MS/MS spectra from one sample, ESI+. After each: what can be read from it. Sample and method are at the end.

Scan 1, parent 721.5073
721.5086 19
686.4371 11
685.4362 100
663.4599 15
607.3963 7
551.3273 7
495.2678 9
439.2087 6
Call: Tentative composition C44H70N2O4P+. Another ion of the same compound would help confirm this. Some main peaks are unassigned, so the spectrum may be mixed. Eluted at 10.3 min.

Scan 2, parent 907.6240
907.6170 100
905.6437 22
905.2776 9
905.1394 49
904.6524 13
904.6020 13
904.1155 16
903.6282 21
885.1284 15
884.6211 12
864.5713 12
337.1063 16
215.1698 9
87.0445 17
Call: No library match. Formula: undetermined. Small ions: 87.0445 C4H7O2+. Eluted at 10.2 min.

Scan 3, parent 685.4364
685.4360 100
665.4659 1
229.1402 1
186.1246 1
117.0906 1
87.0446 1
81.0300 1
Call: Tentative composition C42H63NaO4P+. Another ion of the same compound would help confirm this. Eluted at 10.3 min.

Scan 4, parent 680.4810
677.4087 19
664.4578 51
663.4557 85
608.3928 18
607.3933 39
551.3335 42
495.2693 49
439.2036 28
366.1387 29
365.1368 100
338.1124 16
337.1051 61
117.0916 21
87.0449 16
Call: Fragment formulas: 663.4557 C42H64O4P+, 607.3933 C38H56O4P+. Tentative composition C42H67NO4P+. Eluted at 10.3 min.

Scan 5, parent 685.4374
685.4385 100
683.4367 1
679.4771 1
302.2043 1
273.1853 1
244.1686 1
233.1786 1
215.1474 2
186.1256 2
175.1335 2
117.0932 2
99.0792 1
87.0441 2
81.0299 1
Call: Tentative composition C42H63NaO4P+. Another ion of the same compound would help confirm this. Eluted at 10.3 min.

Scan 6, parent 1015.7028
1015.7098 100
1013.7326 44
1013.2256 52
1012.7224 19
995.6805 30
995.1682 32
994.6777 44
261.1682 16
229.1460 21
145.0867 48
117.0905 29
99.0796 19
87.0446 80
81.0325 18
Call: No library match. Formula: undetermined. Small ions: 145.0867 C7H13O3+, 87.0446 C4H7O2+. Eluted at 10.2 min.

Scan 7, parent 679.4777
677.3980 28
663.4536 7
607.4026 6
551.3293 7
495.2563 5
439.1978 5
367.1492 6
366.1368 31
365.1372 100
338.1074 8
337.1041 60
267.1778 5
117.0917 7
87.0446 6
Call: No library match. Formula: undetermined. Small ions: 117.0917 C6H13O2+, 87.0446 C4H7O2+. Eluted at 10.2 min.

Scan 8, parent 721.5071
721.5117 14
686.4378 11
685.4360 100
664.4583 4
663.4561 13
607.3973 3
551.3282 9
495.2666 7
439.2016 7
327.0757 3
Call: Tentative composition C44H70N2O4P+. Another ion of the same compound would help confirm this. Some main peaks are unassigned, so the spectrum may be mixed. Eluted at 10.3 min.

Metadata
Acquired on: maXis
Sample: run type: blank
Title: Danone fermentation study
